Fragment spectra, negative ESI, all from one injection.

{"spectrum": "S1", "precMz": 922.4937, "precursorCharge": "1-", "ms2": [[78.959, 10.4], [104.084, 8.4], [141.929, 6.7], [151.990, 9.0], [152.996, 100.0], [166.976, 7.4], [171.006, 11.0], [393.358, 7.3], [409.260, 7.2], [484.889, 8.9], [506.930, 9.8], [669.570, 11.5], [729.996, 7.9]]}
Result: Tentatively CCC=CC=CC=CCCCCCCCCCC(=O)OCC(O)COP(=O)(O)OCC(O)COP(=O)(O)OCC(O)COC(=O)CCCCCCCCC=CC=CCCCCC or a related isomer (C45H80O15P2, [M-H]-). Class: Glycerophospholipids. The selected precursor is its M+1 isotope peak. tR 7.8 min. Collision energy 30.

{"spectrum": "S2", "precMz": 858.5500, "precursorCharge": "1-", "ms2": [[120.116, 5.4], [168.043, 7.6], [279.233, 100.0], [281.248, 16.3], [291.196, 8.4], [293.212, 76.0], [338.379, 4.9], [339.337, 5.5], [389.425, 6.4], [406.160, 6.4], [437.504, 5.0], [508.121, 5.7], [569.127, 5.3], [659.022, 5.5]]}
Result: Best ion formula, uncertain: C45H81NO12P-. A better scan would help confirm this. tR 7.9 min. Collision energy 30.
Fragment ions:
  338.379 C23H48N-
  293.212 C18H29O3-
  291.196 C18H27O3-
  281.248 C18H33O2-
  279.233 C18H31O2-
  168.043 C4H11NO4P-

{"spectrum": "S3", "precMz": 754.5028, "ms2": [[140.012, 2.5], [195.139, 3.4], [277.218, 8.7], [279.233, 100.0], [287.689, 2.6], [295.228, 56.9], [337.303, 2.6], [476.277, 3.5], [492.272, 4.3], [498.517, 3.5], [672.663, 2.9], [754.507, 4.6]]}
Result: Likely the lipid PE 36:4;O (C41H74NO9P, [M-H]-). tR 7.9 min. Collision energy 30.
Fragment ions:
  754.507 precursor
  492.272 C23H43NO8P-
  295.228 C18H31O3-
  279.233 C18H31O2-
  277.218 C18H29O2-

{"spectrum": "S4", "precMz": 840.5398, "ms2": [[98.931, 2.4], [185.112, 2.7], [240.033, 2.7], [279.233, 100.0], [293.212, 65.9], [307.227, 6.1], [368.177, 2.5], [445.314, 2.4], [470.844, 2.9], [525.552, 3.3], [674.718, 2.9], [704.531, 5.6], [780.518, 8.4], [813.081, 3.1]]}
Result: Likely the lipid PC 36:5;O (C44H78NO9P, [M+HCOO]-). tR 7.9 min. Collision energy 30.
Fragment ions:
  780.518 C43H75NO9P- loss of C2H4O2
  307.227 C19H31O3-
  293.212 C18H29O3-
  279.233 C18H31O2-

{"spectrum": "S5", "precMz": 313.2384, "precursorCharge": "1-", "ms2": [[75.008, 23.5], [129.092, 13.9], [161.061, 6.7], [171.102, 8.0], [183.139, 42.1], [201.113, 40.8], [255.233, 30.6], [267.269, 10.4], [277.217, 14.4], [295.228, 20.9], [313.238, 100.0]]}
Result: Likely the lipid FA 18:1;O2 (C18H34O4, [M-H]-). tR 7.9 min. Collision energy 30.
Fragment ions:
  313.238 precursor
  295.228 C18H31O3- loss of H2O
  277.217 C18H29O2- loss of 2 H2O
  255.233 C16H31O2- loss of C2H2O2
  201.113 C10H17O4-
  183.139 C11H19O2-
  171.102 C9H15O3-
  129.092 C7H13O2-
  75.008 C2H3O3-

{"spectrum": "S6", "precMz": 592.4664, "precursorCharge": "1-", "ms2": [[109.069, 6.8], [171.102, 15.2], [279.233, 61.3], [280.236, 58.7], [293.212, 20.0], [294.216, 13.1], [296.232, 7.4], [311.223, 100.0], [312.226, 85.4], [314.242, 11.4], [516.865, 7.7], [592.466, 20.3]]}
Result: Ion formula C36H63O6-; adduct and structure open. Class: Fatty Acyls. The selected precursor is its M+1 isotope peak. tR 7.9 min. Collision energy 30.

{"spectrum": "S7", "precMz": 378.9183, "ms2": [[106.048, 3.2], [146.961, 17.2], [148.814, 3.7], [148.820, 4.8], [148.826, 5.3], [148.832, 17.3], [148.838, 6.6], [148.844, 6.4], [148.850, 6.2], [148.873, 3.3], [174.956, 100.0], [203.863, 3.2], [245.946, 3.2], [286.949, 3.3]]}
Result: Likely inorganic or metal-containing ion. tR 7.9 min. Collision energy 30.

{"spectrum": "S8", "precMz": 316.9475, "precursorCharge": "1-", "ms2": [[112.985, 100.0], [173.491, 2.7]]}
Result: Likely inorganic or metal-containing ion. A better scan would help confirm this. tR 7.9 min. Collision energy 30.

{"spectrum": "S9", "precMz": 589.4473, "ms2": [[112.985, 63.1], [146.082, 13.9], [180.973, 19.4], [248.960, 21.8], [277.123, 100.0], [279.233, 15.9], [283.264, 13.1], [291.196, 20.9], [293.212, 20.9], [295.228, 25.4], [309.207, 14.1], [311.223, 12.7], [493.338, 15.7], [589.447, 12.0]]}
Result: Best ion formula, uncertain: C36H61O6-. The spectrum may be mixed. tR 8.0 min. Collision energy 30.
Fragment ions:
  589.447 precursor
  311.223 C18H31O4-
  309.207 C18H29O4-
  295.228 C18H31O3-
  293.212 C18H29O3-
  291.196 C18H27O3-
  283.264 C18H35O2-
  279.233 C18H31O2-
  277.123 C19H17O2-

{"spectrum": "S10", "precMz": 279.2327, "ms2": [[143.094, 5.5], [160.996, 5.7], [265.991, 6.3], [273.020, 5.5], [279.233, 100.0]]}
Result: Best ion formula, uncertain: C18H31O2-. Possibly formed in the source. tR 8.0 min. Collision energy 30.

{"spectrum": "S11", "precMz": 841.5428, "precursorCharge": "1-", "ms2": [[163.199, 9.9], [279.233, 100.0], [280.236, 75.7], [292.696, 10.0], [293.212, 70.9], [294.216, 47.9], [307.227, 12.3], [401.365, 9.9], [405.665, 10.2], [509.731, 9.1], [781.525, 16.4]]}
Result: Tentatively the lipid PC 36:5;O (C44H78NO9P, [M+HCOO]-). The selected precursor is its M+1 isotope peak. tR 8.0 min. Collision energy 30.

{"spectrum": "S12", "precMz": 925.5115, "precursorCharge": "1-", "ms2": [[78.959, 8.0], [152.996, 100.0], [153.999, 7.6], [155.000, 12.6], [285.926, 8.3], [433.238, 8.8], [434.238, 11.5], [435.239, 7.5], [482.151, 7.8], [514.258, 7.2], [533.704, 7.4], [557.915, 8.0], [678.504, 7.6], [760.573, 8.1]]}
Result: DLCL 36:4, CCCCCC=CC=CCCCCCCCCC(=O)OCC(O)COP(=O)(O)OCC(O)COP(=O)(O)OCC(O)COC(=O)CCCCCCCCC=CC=CCCCCC or a close isomer (C45H82O15P2, [M-H]-). The selected precursor is its M+2 isotope peak. tR 8.0 min. Collision energy 30.

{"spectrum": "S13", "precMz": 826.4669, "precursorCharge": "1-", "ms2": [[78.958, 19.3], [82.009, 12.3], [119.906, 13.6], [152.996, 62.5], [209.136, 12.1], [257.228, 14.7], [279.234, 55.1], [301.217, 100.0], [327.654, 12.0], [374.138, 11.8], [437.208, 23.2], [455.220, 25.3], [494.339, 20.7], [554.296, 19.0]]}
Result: Likely the lipid PS 40:10 (C46H70NO10P, [M-H]-). tR 8.0 min. Collision energy 30.
Fragment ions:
  494.339 C28H49NO4P-
  455.220 C23H36O7P-
  437.208 C23H34O6P-
  301.217 C20H29O2-
  279.234 C18H31O2-
  257.228 C19H29-
  152.996 C3H6O5P-
  78.958 O3P-

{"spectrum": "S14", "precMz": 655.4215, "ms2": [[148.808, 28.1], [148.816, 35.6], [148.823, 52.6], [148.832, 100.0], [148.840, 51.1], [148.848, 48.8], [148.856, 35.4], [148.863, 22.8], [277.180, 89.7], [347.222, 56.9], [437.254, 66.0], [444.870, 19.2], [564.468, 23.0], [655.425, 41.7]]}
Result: Best ion formula, uncertain: C39H59O8-. A better scan would help confirm this. Some main peaks are unassigned, so the spectrum may be mixed. tR 8.0 min. Collision energy 30.

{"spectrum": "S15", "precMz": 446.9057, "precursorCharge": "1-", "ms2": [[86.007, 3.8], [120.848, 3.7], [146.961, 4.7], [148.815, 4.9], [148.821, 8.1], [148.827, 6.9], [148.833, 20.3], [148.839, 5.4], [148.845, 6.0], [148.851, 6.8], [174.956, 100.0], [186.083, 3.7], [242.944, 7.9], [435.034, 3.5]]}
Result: Likely inorganic or metal-containing ion. tR 8.1 min. Collision energy 30.

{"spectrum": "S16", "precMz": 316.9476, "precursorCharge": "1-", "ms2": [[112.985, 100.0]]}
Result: Likely inorganic or metal-containing ion. A better scan would help confirm this. tR 8.1 min. Collision energy 30.

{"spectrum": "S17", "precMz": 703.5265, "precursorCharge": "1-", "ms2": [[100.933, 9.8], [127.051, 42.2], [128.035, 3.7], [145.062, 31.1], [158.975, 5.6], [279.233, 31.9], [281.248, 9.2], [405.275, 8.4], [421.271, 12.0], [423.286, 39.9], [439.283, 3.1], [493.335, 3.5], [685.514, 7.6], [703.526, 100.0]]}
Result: Best ion formula, uncertain: C41H71N2O7-. tR 8.1 min. Collision energy 30.
Fragment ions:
  703.526 precursor
  685.514 C41H69N2O6- loss of H2O
  439.283 C23H39N2O6-
  423.286 C23H39N2O5-
  421.271 C23H37N2O5-
  405.275 C23H37N2O4-
  281.248 C18H33O2-
  279.233 C18H31O2-
  145.062 C5H9N2O3-
  128.035 C5H6NO3-
  127.051 C5H7N2O2-

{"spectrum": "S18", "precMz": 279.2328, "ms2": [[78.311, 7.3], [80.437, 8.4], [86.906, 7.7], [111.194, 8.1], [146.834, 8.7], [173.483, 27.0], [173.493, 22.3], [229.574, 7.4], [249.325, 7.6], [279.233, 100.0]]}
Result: Ion formula C18H31O2-; adduct and structure open. A better scan would help confirm this. tR 8.1 min. Collision energy 30.

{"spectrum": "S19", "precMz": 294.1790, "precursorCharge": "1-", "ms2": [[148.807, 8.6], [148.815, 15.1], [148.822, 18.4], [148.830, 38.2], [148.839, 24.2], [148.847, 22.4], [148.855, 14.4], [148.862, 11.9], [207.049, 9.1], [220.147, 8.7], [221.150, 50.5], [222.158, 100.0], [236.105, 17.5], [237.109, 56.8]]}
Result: Ion formula C17H25O4-; adduct and structure open. The selected precursor is its M+1 isotope peak. tR 8.1 min. Collision energy 30.

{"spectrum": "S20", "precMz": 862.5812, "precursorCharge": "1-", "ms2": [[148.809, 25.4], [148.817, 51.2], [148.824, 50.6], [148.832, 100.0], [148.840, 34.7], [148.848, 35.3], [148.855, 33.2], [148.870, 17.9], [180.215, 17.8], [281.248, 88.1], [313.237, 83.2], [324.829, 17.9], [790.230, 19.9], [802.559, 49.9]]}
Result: Ion formula C45H85NO12P-; adduct and structure open. Some main peaks are unassigned, so the spectrum may be mixed. tR 8.1 min. Collision energy 30.

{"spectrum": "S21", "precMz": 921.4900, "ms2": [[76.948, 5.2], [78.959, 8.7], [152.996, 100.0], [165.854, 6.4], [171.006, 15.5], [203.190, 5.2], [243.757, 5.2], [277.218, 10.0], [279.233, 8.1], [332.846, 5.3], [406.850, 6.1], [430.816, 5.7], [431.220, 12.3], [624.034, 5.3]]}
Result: Tentatively CCC=CC=CC=CCCCCCCCCCC(=O)OCC(O)COP(=O)(O)OCC(O)COP(=O)(O)OCC(O)COC(=O)CCCCCCCCC=CC=CCCCCC or a related isomer (C45H80O15P2, [M-H]-). Class: Glycerophospholipids. tR 8.2 min. Collision energy 30.
Fragment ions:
  431.220 C21H36O7P-
  279.233 C18H31O2-
  277.218 C18H29O2-
  171.006 C3H8O6P-
  152.996 C3H6O5P-
  78.959 O3P-
Possible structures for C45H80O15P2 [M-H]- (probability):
  CCC=CC=CC=CCCCCCCCCCC(=O)OCC(O)COP(=O)(O)OCC(O)COP(=O)(O)OCC(O)COC(=O)CCCCCCCCC=CC=CCCCCC (0.42)
  something else (0.58)

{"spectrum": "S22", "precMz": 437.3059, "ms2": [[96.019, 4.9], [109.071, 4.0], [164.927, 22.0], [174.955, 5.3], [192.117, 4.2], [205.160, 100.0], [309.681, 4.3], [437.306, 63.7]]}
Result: Likely (2,4-ditert-butylphenyl) 3,5-ditert-butyl-4-hydroxybenzoate, CC(C)(C)c1ccc(OC(=O)c2cc(C(C)(C)C)c(O)c(C(C)(C)C)c2)c(C(C)(C)C)c1 or a close isomer (C29H42O3, [M-H]-). tR 8.2 min. Collision energy 30.
Fragment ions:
  437.306 precursor
  205.160 C14H21O-
Possible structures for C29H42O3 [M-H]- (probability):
  (2,4-ditert-butylphenyl) 3,5-ditert-butyl-4-hydroxybenzoate, CC(C)(C)c1ccc(OC(=O)c2cc(C(C)(C)C)c(O)c(C(C)(C)C)c2)c(C(C)(C)C)c1 (0.48)
  something else (0.52)

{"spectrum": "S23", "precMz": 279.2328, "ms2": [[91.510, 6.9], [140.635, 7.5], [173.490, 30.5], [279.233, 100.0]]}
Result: Best ion formula, uncertain: C18H31O2-. A better scan would help confirm this. tR 8.2 min. Collision energy 30.

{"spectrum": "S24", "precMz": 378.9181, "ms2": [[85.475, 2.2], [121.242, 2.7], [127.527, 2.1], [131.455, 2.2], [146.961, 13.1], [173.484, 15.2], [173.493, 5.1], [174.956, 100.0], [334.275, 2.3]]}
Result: Likely inorganic or metal-containing ion. A better scan would help confirm this. tR 8.2 min. Collision energy 30.

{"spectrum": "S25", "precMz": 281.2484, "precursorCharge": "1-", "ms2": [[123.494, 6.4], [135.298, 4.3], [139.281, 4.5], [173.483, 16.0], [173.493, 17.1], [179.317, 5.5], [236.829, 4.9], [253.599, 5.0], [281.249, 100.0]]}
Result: Best ion formula, uncertain: C18H33O2-. A better scan would help confirm this. tR 8.2 min. Collision energy 30.

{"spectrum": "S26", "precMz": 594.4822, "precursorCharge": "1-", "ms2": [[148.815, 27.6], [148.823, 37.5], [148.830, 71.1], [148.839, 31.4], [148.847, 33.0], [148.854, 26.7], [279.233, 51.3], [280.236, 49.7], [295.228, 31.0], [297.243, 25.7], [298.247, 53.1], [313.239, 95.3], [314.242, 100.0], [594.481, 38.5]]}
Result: Ion formula C36H65O6-; adduct and structure open. The selected precursor is its M+1 isotope peak. tR 8.3 min. Collision energy 30.

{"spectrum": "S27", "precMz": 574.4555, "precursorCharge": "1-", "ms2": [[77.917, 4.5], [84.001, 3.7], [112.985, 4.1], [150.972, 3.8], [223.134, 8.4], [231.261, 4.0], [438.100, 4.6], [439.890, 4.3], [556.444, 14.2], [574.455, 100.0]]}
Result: Ion formula C36H61O5-; adduct and structure open. The selected precursor is its M+1 isotope peak. tR 8.3 min. Collision energy 30.

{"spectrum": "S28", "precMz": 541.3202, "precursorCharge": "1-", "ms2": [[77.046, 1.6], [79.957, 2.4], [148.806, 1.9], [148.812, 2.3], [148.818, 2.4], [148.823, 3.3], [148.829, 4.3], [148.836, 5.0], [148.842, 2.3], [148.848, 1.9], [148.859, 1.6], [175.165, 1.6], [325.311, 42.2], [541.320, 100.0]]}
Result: Ranked ion formulas (unconfirmed): C23H50N4O6PS- (34% of fragment height). tR 8.3 min. Collision energy 30.

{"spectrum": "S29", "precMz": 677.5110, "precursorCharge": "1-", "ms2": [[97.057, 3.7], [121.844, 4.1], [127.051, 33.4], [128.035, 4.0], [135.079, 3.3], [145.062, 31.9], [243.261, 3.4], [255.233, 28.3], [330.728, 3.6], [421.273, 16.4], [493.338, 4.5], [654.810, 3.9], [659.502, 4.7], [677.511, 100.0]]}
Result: Best ion formula, uncertain: C39H69N2O7-. Class: Carboxylic acids and derivatives. tR 8.3 min. Collision energy 30.
Fragment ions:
  677.511 precursor
  659.502 C39H67N2O6- loss of H2O
  255.233 C16H31O2-
  145.062 C5H9N2O3-
  128.035 C5H6NO3-
  127.051 C5H7N2O2-

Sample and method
Organism: Helicoverpa armigera
Instrument: Thermo Fusion Tribrid Orbitrap
Preparation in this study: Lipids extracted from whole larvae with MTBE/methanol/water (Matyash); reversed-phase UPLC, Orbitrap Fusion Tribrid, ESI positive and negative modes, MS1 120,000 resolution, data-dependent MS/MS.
Treatment: artificial diet (control)
Material: whole larvae
Method: negative mode
Time: early response (0.5-6 h)
Medium: artificial diet
Project: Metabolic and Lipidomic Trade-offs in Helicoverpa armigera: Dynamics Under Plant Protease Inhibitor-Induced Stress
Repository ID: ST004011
